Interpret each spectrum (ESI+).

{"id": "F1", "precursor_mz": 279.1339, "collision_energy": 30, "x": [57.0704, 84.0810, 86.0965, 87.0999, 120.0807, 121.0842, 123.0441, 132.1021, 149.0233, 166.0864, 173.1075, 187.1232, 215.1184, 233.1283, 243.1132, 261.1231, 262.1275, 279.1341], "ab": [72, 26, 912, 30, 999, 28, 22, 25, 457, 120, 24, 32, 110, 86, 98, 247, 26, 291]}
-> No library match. Tentative formulas, best first: C14H19N2O4+ (90% of fragment height). Top candidate: [M+H]+ of C14H18N2O4. If C14H19N2O4+: fragment formulas: 261.1231 C14H17N2O3+, 243.1132 C14H15N2O2+, 233.1283 C13H17N2O2+, 215.1184 C13H15N2O+, 166.0864 C9H12NO2+, 149.0233 C8H5O3+, 120.0807 C8H10N+, 86.0965 C5H12N+, 57.0704 C4H9+. The spectrum may be mixed. Retention 6.7 min.

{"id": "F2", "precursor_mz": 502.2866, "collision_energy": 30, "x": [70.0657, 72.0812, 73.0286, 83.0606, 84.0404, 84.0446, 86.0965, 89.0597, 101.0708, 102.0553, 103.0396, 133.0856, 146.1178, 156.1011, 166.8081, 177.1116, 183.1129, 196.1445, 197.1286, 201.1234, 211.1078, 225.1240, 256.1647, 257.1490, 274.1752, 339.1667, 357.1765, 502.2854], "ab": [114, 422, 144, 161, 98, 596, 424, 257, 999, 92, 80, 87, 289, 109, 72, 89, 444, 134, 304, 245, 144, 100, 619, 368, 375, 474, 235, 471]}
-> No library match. Tentative formulas, best first: C22H40N5O8+ (100% of fragment height). Small ions: 146.1178 C7H16NO2+, 103.0396 C4H7O3+, 102.0553 C4H8NO2+, 101.0708 C4H9N2O+, 89.0597 C4H9O2+, 86.0965 C5H12N+, 84.0446 C4H6NO+, 83.0606 C4H7N2+, 73.0286 C3H5O2+, 72.0812 C4H10N+, 70.0657 C4H8N+. Retention 7.3 min.

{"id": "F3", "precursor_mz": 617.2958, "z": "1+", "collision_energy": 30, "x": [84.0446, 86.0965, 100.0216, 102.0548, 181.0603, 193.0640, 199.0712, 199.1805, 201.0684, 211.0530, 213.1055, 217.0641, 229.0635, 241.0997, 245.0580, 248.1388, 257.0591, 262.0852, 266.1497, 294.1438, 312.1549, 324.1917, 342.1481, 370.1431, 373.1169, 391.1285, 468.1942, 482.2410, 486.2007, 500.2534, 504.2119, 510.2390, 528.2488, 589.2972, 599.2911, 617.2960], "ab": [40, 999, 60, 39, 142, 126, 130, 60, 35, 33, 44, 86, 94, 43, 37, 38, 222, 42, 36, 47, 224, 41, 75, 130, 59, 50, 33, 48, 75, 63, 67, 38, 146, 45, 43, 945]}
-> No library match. No formula scored well. Small ions: 86.0965 C5H12N+. Retention 7.4 min.

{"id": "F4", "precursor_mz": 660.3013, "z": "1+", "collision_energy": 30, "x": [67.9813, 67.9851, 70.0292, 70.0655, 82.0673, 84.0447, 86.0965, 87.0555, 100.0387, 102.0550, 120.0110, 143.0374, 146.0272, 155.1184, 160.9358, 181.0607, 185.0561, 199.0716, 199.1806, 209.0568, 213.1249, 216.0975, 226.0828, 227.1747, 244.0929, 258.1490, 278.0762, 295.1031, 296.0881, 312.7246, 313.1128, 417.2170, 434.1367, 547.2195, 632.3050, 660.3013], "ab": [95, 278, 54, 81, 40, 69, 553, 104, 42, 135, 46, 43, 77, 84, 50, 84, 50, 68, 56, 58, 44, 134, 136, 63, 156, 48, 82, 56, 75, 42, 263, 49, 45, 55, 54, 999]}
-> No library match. No formula scored well. Small ions: 155.1184 C8H15N2O+, 102.0550 C4H8NO2+, 100.0387 C4H6NO2+, 87.0555 C3H7N2O+, 86.0965 C5H12N+, 84.0447 C4H6NO+, 70.0655 C4H8N+, 70.0292 C3H4NO+. Retention 6.8 min.

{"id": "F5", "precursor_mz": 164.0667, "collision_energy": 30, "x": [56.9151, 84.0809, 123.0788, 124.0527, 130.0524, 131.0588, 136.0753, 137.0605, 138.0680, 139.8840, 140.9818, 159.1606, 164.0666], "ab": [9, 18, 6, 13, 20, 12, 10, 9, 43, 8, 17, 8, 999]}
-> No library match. No formula scored well. Small ions: 84.0809 C5H10N+. Retention 7.2 min.

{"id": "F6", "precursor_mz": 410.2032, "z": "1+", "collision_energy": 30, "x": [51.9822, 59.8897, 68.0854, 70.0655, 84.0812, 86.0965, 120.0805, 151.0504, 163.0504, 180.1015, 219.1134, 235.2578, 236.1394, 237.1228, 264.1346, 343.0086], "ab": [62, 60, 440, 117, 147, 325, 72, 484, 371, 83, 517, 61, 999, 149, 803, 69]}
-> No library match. No formula scored well. Precursor loses C12H20O10 to 86.0965. Small ions: 120.0805 C8H10N+, 86.0965 C5H12N+, 84.0812 C5H10N+, 70.0655 C4H8N+. Retention 7.1 min.

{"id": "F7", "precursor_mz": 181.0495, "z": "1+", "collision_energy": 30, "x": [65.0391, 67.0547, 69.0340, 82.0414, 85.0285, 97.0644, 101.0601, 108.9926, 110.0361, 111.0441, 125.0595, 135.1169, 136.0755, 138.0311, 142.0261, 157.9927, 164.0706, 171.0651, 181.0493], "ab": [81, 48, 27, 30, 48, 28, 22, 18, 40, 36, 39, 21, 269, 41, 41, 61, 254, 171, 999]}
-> Composition C9H9O4+; not identified further. Retention 6.9 min.

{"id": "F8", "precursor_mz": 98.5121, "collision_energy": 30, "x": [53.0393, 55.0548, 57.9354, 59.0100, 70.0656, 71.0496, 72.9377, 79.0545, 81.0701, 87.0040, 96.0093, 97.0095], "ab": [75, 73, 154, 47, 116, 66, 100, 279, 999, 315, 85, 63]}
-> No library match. No formula scored well. Retention 7.0 min.

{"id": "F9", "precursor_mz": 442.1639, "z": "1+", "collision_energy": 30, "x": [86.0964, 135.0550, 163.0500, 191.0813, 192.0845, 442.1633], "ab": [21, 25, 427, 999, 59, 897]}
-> [M+H]+ of C22H24ClN5O3; a weak lead is O=c1[nH]c2cc(O)ccc2n1CCCN1CCC(n2c(=O)[nH]c3cc(Cl)ccc32)CC1 or something close to it. Class: Benzimidazoles. (p = 0.52). Retention 7.5 min.
Ranked candidates for C22H24ClN5O3 [M+H]+: O=c1[nH]c2cc(O)ccc2n1CCCN1CCC(n2c(=O)[nH]c3cc(Cl)ccc32)CC1 (39%); O=c1[nH]c2ccc(O)cc2n1CCCN1CCC(n2c(=O)[nH]c3cc(Cl)ccc32)CC1 (21%); O=c1[nH]c2cccc(O)c2n1CCCN1CCC(n2c(=O)[nH]c3cc(Cl)ccc32)CC1 (10%); something else (30%)
Peak assignments: 442.1633 precursor; 191.0813 C10H11N2O2+; 163.0500 C8H7N2O2+

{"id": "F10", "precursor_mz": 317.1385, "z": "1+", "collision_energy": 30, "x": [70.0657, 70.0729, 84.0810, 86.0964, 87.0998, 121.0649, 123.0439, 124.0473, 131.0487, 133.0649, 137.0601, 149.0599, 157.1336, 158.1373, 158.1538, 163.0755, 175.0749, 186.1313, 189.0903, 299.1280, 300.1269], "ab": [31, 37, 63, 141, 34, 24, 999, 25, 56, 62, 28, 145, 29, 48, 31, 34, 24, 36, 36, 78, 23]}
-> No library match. Tentative formulas, best first: C12H22N4O4P+ (85% of fragment height). Small ions: 123.0439 C7H7O2+, 86.0964 C5H12N+, 84.0810 C5H10N+. Retention 6.8 min.

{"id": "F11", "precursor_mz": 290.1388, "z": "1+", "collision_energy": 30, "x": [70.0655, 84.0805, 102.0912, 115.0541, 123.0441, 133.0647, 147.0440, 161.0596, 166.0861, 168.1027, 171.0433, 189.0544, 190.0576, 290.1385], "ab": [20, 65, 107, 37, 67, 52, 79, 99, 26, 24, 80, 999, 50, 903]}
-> [M+H]+ of C16H19NO4; best candidate, uncertain: O=C(C=CC=Cc1ccc(O)c(O)c1)N1CCC(O)CC1. (p = 0.70). Retention 6.9 min.
Ranked candidates for C16H19NO4 [M+H]+: O=C(C=CC=Cc1ccc(O)c(O)c1)N1CCC(O)CC1 (70%); something else (30%)
Peak assignments: 290.1385 precursor; 189.0544 C11H9O3+; 171.0433 C11H7O2+; 161.0596 C10H9O2+; 147.0440 C9H7O2+; 133.0647 C9H9O+; 123.0441 C7H7O2+; 102.0912 C5H12NO+; 84.0805 C5H10N+

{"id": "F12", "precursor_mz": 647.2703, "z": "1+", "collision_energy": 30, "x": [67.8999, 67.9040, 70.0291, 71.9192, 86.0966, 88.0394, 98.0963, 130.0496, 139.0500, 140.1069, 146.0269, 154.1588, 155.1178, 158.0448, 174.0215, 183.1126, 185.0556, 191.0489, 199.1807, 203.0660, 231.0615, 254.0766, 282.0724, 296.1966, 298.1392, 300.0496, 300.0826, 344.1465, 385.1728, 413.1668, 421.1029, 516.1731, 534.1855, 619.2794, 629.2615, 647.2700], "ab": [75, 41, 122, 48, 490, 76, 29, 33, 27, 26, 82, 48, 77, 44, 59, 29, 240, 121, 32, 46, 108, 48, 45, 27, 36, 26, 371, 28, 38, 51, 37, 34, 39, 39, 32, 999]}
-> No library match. Tentative formulas, best first: C26H43N6O11S+ (89% of fragment height). Small ions: 155.1178 C8H15N2O+, 154.1588 C10H20N+, 140.1069 C8H14NO+, 139.0500 C6H7N2O2+, 130.0496 C5H8NO3+, 98.0963 C6H12N+, 88.0394 C3H6NO2+, 86.0966 C5H12N+, 70.0291 C3H4NO+. Retention 6.9 min.

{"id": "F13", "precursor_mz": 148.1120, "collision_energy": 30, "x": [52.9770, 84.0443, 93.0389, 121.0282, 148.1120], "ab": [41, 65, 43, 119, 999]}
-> Tentative composition C10H14N+. Retention 7.1 min.

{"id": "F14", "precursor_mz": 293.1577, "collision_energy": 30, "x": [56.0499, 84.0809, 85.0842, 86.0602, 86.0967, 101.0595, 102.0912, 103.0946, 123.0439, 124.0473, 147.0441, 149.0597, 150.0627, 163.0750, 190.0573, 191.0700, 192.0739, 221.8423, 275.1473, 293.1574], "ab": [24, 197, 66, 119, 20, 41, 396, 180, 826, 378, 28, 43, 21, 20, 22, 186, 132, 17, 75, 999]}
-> Composition C16H22NO4+; not identified further. The selected precursor is its M+1 isotope peak. (p = 0.91). Retention 7.0 min.

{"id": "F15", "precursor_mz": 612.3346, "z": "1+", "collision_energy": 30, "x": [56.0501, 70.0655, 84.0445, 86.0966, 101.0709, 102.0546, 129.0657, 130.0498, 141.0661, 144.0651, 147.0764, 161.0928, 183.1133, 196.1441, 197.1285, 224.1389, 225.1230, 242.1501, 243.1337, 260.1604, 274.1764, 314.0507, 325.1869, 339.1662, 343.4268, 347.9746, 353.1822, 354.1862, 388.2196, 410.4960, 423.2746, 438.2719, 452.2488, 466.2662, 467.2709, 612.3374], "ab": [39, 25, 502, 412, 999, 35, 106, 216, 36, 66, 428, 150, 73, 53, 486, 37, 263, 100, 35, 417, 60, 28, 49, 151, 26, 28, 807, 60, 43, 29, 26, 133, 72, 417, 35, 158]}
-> Tentative composition C27H46N7O9+. (p = 0.69). Retention 7.1 min.
Peak assignments: 612.3374 precursor; 466.2662 C22H36N5O6+; 452.2488 C21H34N5O6+; 438.2719 C21H36N5O5+; 388.2196 C16H30N5O6+; 353.1822 C16H25N4O5+; 260.1604 C11H22N3O4+; 242.1501 C11H20N3O3+; 225.1230 C11H17N2O3+; 197.1285 C10H17N2O2+; 196.1441 C10H18N3O+; 183.1133 C9H15N2O2+; 161.0928 C6H13N2O3+; 147.0764 C5H11N2O3+; 144.0651 C6H10NO3+; 130.0498 C5H8NO3+; 129.0657 C5H9N2O2+; 101.0709 C4H9N2O+; 86.0966 C5H12N+; 84.0445 C4H6NO+

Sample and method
Instrument: Thermo Scientific Q Exactive Plus
